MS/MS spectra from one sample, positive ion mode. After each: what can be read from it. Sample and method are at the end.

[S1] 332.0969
79.0533:4 95.0483:6[C6H7O+] 101.0220:9[C4H5O3+] 105.0324:100[C7H5O+] 105.0595:5 106.0373:23 121.0260:6 123.0438:13[C7H7O2+] 147.0178:4 149.0071:3 158.9643:4 195.0177:5 215.0216:5 215.1404:5 239.0338:5 251.0596:6 264.8734:5 280.0934:6 291.9052:4 297.0594:31[C13H13O8+] 298.0660:10 307.9315:5
-> Tentatively 2-benzoyloxy-3,4,5-trihydroxyhexanedioic acid, O=C(OC(C(=O)O)C(O)C(O)C(O)C(=O)O)c1ccccc1 (C13H14O9, [M+NH4]+). Estimated probability 0.53. Retention 1.2 min.
Possible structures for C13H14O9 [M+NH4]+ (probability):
  2-benzoyloxy-3,4,5-trihydroxyhexanedioic acid, O=C(OC(C(=O)O)C(O)C(O)C(O)C(=O)O)c1ccccc1 0.53
  not listed 0.47

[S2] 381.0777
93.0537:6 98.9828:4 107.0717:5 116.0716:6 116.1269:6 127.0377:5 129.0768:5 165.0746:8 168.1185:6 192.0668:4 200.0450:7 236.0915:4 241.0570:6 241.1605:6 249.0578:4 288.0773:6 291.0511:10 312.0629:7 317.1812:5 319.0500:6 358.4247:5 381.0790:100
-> Best ion formula, uncertain: C12H22KO11+. Another ion of the same compound would help confirm this. Retention 0.3 min.

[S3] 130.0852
84.0445:2[C4H6NO+] 84.0808:27[C5H10N+] 85.0628:4 85.0832:3 102.9675:2 114.0843:2 130.0855:100[C6H12NO2+ precursor]
-> Ion C6H12NO2+, likely [M+H]+ of C6H11NO2; structure open. This scan alone may not settle the call. Estimated probability 0.73. Retention 0.3 min.
Possible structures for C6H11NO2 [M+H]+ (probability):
  cycloleucine, NC1(C(=O)O)CCCC1 0.08
  Pipecolic acid, O=C(O)C1CCCCN1 0.04
  not listed 0.88

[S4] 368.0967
85.0255:6 109.0831:9 127.0374:7[C6H7O3+] 133.0999:10[C10H13+] 135.1529:6 151.1080:13 160.0377:10[C9H6NO2+] 169.0881:8 178.0497:46[C9H8NO3+] 206.0438:100[C10H8NO4+] 207.0508:11[C7H11O7+] 218.9790:11 247.0617:12 249.9986:5 253.0327:12[C11H9O7+] 277.0654:6 277.1399:8 281.9793:13 282.1270:7
-> Ion C16H18NO9+, likely [M+H]+ of C16H17NO9; structure open. This scan alone may not settle the call. Estimated probability 0.92. Retention 1.2 min.
Possible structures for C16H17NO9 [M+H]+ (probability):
  Xanthurenate-8-O-glucoside, O=C(O)c1cc(O)c2cccc(OC3OC(CO)C(O)C(O)C3O)c2n1 0.15
  not listed 0.85

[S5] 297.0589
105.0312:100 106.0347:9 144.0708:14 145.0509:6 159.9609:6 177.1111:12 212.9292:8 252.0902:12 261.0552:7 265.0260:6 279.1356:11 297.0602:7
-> Best ion formula, uncertain: C13H13O8+. This scan alone may not settle the call. Some main peaks are unassigned, so the spectrum may be mixed. Retention 1.1 min.

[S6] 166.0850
84.9301:5 84.9481:6 93.0717:4 98.9822:4 102.9677:5 118.9353:5 120.0792:100[C8H10N+] 120.9741:4 121.0846:8 124.0844:5 125.9874:5 131.0707:8 154.9603:4 161.9999:12 166.0856:35[C9H12NO2+ precursor]
-> Ion C9H12NO2+, likely [M+H]+ of C9H11NO2; structure open. Estimated probability 0.72. Retention 0.8 min.
Possible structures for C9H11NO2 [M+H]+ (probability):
  Phenylalanine, NC(Cc1ccccc1)C(=O)O 0.13
  not listed 0.87

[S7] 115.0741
79.0540:7[C6H7+] 90.9460:6 97.0636:48[C6H9O+] 115.0756:100[C6H11O2+ precursor]
-> Ion C6H11O2+, likely [M+H]+ of C6H10O2; structure open. This scan alone may not settle the call. Estimated probability 0.75. Retention 1.1 min.
Possible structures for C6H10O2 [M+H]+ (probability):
  Gamma-Caprolactone, CCC1CCC(=O)O1 0.10
  not listed 0.90

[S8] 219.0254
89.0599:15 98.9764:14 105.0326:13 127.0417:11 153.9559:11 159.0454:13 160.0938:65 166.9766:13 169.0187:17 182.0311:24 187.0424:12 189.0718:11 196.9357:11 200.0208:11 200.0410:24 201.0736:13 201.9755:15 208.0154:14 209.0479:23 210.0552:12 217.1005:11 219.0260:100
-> No formula scored well. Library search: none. Retention 0.3 min.

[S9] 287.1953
89.0550:7 107.0702:41[C4H11O3+] 127.0422:12 139.0318:5 144.1001:100[C7H14NO2+] 145.1008:12 163.0399:7 173.0267:5 175.0351:6 177.0825:4 178.0497:6 186.9881:6 191.0382:7 192.0261:7 193.0145:7 199.9893:7 231.0517:5 245.0625:5 251.0734:6 259.0641:9 285.0913:4 287.1958:9[C14H27N2O4+ precursor]
-> Best ion formula, uncertain: C14H27N2O4+. This scan alone may not settle the call. Estimated probability 0.79. Retention 0.3 min.

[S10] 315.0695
81.0326:4 86.0986:5 101.0220:4[C4H5O3+] 105.0329:100[C7H5O+] 106.0356:8 123.0389:10 124.0438:4 129.0173:11[C5H5O4+] 141.0522:4 147.0302:14 149.0653:3 165.0014:5[C4H5O7+] 165.0219:4 215.0504:4 216.0568:3 227.0425:4 253.2155:4 256.8871:5 265.9024:3 297.0533:3 297.0765:3 298.0577:6
-> Best ion formula, uncertain: C13H15O9+. Another ion of the same compound would help confirm this. Estimated probability 0.89. Retention 1.2 min.

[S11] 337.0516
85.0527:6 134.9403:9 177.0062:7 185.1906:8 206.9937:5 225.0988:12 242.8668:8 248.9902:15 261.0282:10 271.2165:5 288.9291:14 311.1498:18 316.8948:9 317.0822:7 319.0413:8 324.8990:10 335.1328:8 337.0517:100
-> Ion formula C13H14NaO9+; adduct and structure open. Another ion of the same compound would help confirm this. Retention 1.1 min.

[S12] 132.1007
84.0194:6 86.0959:100[C5H12N+] 132.1006:51[C6H14NO2+ precursor]
-> [M+H]+ of C6H13NO2; a weak lead is Leucine, CC(C)CC(N)C(=O)O or something close to it. Class: Carboxylic acids and derivatives. This scan alone may not settle the call. Estimated probability 0.51. Retention 0.5 min.
Possible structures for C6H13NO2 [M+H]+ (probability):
  Leucine, CC(C)CC(N)C(=O)O 0.51
  Isoleucine, CCC(C)C(N)C(=O)O 0.07
  not listed 0.42

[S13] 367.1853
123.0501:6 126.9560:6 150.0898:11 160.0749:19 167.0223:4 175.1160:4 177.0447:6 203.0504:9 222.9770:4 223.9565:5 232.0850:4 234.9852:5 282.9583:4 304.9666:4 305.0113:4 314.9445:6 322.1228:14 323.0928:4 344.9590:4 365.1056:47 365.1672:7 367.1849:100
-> Ion formula C18H27N2O6+; adduct and structure open. This scan alone may not settle the call. Retention 0.4 min.

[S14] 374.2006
85.0283:8[C4H5O2+] 89.0594:12[C4H9O2+] 129.0860:9 133.0858:15[C6H13O3+] 147.0420:10[C9H7O2+] 148.0425:6 163.0357:15 195.1236:100[C8H19O5+] 195.1511:11 218.0395:7 235.0518:10 270.0346:7 308.0107:5 329.9145:5 349.0785:9 358.1885:6 360.9793:8
-> [M+NH4]+ of C14H28O10; a weak lead is OCCOCCOCCOCCOC1OC(CO)C(O)C(O)C1O or something close to it. Class: Organooxygen compounds. This scan alone may not settle the call. Estimated probability 0.63. Retention 1.2 min.
Possible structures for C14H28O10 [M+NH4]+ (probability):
  OCCOCCOCCOCCOC1OC(CO)C(O)C(O)C1O 0.63
  not listed 0.37

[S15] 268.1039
84.0800:10[C5H10N+] 106.0451:5 125.0239:5[C6H5O3+] 136.0610:100[C5H6N5+] 136.9232:12 137.0599:8 144.1017:11[C7H14NO2+] 151.0365:7 172.9575:12 180.0168:8 193.0653:5 198.8946:7 205.9673:6 206.0418:8 211.9449:5 233.9812:9 242.8710:6 249.0966:5 257.1590:6 268.1011:45[C10H14N5O4+ precursor]
-> Ion C10H14N5O4+, likely [M+H]+ of C10H13N5O4; structure open. This scan alone may not settle the call. Estimated probability 0.84. Retention 0.3 min.
Possible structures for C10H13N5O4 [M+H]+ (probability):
  Adenosine, Nc1ncnc2c1ncn2C1OC(CO)C(O)C1O 0.19
  not listed 0.81

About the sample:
Organism or sample type: Citrus sinensis
Mass spectrometer: maXis 4G
Sample metadata: material: leaf; extract: ethanol (100%)
Title: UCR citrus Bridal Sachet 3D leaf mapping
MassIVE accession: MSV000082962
